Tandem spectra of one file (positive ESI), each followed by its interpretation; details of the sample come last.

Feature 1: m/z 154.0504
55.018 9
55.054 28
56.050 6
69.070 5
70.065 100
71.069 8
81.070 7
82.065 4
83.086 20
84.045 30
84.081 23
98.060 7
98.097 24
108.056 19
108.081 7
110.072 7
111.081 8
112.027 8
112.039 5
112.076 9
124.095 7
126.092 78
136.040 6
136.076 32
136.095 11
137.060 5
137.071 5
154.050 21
Ion formula probably C7H8NO3+. A better scan would help confirm this. Energy setting: 40.

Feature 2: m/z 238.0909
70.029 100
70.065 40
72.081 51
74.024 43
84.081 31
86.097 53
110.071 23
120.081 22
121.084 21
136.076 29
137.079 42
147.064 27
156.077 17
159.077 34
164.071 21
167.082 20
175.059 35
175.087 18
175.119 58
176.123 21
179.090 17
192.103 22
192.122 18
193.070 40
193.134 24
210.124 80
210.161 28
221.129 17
Ion formula probably C11H13N2O4+. The selected precursor is its M+1 isotope peak. Energy setting: 30.

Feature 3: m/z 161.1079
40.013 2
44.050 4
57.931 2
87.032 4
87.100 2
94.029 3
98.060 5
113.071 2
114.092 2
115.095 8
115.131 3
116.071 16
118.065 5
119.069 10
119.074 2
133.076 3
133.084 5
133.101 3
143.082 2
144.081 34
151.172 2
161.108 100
Likely formula C10H12N2 ([M+H]+, ion C10H13N2+). Energy setting: 20.

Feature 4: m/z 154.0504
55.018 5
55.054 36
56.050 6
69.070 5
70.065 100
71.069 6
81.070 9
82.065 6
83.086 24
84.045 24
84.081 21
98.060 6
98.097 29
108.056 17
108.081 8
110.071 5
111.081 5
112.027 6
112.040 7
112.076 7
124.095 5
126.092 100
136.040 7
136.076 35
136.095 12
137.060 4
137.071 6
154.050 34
Ion formula probably C7H8NO3+. A better scan would help confirm this. Energy setting: 40.

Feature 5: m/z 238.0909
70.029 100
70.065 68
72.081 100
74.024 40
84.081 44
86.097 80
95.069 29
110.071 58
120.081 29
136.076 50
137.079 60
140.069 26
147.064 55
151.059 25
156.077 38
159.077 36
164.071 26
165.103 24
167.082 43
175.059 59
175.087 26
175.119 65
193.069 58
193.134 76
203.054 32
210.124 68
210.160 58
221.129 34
Ion formula probably C11H13N2O4+. The selected precursor is its M+1 isotope peak. Energy setting: 30.

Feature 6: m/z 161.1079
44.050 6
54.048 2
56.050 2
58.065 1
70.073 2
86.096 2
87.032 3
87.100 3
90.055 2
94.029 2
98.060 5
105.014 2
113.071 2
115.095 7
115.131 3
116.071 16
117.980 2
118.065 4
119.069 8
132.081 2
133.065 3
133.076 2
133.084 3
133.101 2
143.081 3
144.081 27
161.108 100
Likely formula C10H12N2 ([M+H]+, ion C10H13N2+). Energy setting: 20.

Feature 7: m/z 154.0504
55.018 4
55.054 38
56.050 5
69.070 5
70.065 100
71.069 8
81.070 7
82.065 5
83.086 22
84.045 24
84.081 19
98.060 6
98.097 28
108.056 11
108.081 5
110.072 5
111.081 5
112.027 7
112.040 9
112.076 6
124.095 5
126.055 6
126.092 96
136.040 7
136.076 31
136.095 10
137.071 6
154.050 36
Ion formula probably C7H8NO3+. A better scan would help confirm this. Energy setting: 40.

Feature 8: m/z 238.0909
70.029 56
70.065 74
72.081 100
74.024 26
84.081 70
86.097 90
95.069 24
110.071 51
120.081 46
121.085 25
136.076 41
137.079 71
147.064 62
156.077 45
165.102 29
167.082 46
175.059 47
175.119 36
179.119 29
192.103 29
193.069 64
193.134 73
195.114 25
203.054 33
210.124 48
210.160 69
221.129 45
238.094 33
Ion formula probably C11H13N2O4+. The selected precursor is its M+1 isotope peak. Energy setting: 30.

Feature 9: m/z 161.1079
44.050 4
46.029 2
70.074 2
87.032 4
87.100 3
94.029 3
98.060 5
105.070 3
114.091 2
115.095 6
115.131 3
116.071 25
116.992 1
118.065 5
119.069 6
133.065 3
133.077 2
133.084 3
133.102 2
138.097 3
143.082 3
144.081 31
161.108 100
Likely formula C10H12N2 ([M+H]+, ion C10H13N2+). Energy setting: 20.

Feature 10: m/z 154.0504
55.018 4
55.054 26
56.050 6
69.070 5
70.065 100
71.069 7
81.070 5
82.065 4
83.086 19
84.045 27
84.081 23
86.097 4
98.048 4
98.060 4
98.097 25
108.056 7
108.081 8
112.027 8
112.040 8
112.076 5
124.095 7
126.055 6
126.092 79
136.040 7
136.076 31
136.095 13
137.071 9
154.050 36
Ion formula probably C7H8NO3+. A better scan would help confirm this. Energy setting: 40.

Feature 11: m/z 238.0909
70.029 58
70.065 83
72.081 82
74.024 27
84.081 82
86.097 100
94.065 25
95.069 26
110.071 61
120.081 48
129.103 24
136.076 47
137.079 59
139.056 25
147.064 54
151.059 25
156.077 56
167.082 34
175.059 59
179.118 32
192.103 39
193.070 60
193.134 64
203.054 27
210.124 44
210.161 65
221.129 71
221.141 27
Ion formula probably C11H13N2O4+. The selected precursor is its M+1 isotope peak. Energy setting: 30.

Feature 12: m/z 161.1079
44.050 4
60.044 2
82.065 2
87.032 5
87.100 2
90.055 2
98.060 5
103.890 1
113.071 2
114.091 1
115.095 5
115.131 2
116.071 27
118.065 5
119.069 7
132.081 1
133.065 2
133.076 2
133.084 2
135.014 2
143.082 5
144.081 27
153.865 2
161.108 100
Likely formula C10H12N2 ([M+H]+, ion C10H13N2+). Energy setting: 20.

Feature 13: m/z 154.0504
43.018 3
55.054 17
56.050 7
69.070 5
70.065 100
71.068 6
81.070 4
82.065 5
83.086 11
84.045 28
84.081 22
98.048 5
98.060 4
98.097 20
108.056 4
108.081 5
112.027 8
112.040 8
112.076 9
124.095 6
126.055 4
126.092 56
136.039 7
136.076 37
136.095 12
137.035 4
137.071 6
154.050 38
Ion formula probably C7H8NO3+. A better scan would help confirm this. Energy setting: 40.

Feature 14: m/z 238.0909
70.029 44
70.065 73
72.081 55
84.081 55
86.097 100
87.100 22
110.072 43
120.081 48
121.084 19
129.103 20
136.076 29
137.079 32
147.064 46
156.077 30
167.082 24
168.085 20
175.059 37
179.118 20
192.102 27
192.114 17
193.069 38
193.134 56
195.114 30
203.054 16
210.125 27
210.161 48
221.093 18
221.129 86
Mass differences fit H2O + NH3 to 203.054, CH3NO to 193.069. Low-mass fragments fit 156.077 C6H10N3O2+, 136.076 C8H10NO+, 120.081 C8H10N+, 110.072 C5H8N3+, 86.097 C5H12N+, 84.081 C5H10N+, 72.081 C4H10N+, 70.065 C4H8N+, 70.029 C3H4NO+. Often a marker: 136.076 (tyrosine immonium), 120.081 (phenylalanine immonium), 110.072 (histidine immonium); isomers are possible. Energy setting: 30.

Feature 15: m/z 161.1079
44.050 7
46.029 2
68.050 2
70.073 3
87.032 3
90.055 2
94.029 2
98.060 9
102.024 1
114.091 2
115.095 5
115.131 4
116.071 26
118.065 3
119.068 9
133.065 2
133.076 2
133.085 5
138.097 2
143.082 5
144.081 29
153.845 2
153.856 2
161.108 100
Likely formula C10H12N2 ([M+H]+, ion C10H13N2+). Energy setting: 20.

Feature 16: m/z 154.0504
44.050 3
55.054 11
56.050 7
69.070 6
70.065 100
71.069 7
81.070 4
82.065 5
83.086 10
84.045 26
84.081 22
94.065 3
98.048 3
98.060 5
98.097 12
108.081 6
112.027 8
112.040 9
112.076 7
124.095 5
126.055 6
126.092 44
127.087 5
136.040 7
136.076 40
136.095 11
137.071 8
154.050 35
Ion formula probably C7H8NO3+. A better scan would help confirm this. Estimated probability 0.85. Energy setting: 40.
Fragment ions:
  55.054 = C4H7+ loss of C3HNO3
  56.050 = C3H6N+ loss of C4H2O3
  70.065 = C4H8N+ loss of C3O3
  82.065 = C5H8N+ loss of C2O3
  84.045 = C4H6NO+ loss of C3H2O2
  98.060 = C5H8NO+ loss of C2O2
  112.040 = C5H6NO2+ loss of C2H2O
  126.055 = C6H8NO2+ loss of CO
  136.040 = C7H6NO2+ loss of H2O
  154.050 = C7H8NO3+ precursor

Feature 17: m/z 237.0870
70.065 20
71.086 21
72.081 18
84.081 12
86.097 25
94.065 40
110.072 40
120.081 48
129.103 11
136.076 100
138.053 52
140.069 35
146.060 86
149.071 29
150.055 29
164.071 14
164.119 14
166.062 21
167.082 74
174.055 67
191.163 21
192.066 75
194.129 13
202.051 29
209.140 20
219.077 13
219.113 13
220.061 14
[M+H]+ of C11H12N2O4, probably Formylkynurenine, NC(CC(=O)c1ccccc1NC=O)C(=O)O. Estimated probability 0.74. Energy setting: 30.
Chance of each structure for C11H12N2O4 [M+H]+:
  Formylkynurenine, NC(CC(=O)c1ccccc1NC=O)C(=O)O (0.74)
  4-(2-aminophenyl)-2-formamido-4-oxobutanoic acid, Nc1ccccc1C(=O)CC(NC=O)C(=O)O (0.12)
  something else (0.14)
Fragment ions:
  70.065 = C4H8N+ loss of C7H5NO4
  84.081 = C5H10N+ loss of C6H3NO4
  94.065 = C6H8N+ loss of C5H5NO4
  120.081 = C8H10N+ loss of C3H3NO4
  136.076 = C8H10NO+ loss of C3H3NO3
  146.060 = C9H8NO+ loss of C2H5NO3
  149.071 = C8H9N2O+ loss of C3H4O3
  150.055 = C8H8NO2+ (*C(=O)c1ccccc1NC=O)
  164.071 = C9H10NO2+ (*CC(=O)c1ccccc1NC=O)
  167.082 = C8H11N2O2+ loss of C3H2O2
  174.055 = C10H8NO2+ loss of CH5NO2
  192.066 = C10H10NO3+ loss of CH3NO
  202.051 = C11H8NO3+ loss of H2O + NH3
  219.077 = C11H11N2O3+ loss of H2O
  220.061 = C11H10NO4+ loss of NH3

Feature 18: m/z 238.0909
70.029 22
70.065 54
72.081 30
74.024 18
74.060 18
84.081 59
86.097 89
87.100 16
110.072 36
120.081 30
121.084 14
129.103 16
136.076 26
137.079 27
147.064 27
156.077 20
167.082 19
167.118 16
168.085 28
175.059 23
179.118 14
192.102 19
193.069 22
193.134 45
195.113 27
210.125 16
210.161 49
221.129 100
Mass differences fit CH3NO to 193.069. Low-mass fragments fit 167.118 C9H15N2O+, 156.077 C6H10N3O2+, 136.076 C8H10NO+, 120.081 C8H10N+, 110.072 C5H8N3+, 86.097 C5H12N+, 84.081 C5H10N+, 74.060 C3H8NO+, 74.024 C2H4NO2+, 72.081 C4H10N+, 70.065 C4H8N+, 70.029 C3H4NO+. Often a marker: 136.076 (tyrosine immonium), 120.081 (phenylalanine immonium), 110.072 (histidine immonium); isomers are possible. Energy setting: 30.

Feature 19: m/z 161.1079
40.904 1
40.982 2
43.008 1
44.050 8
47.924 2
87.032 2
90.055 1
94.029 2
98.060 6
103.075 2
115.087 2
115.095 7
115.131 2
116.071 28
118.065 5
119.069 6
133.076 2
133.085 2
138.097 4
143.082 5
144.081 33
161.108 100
Likely formula C10H12N2 ([M+H]+, ion C10H13N2+). Energy setting: 20.

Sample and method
Sample origin: Bacteroides uniformis
Acquired on: Thermo Orbitrap Exploris 480
Preparation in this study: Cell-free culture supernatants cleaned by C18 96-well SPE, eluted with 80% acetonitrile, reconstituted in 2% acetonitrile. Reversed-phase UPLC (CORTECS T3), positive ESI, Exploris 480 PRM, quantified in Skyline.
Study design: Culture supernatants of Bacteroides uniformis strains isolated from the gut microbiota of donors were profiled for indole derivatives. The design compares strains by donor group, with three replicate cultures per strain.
Sample: strain: strain E7; material: culture supernatant; medium: tryptic soy broth; condition: Control
Data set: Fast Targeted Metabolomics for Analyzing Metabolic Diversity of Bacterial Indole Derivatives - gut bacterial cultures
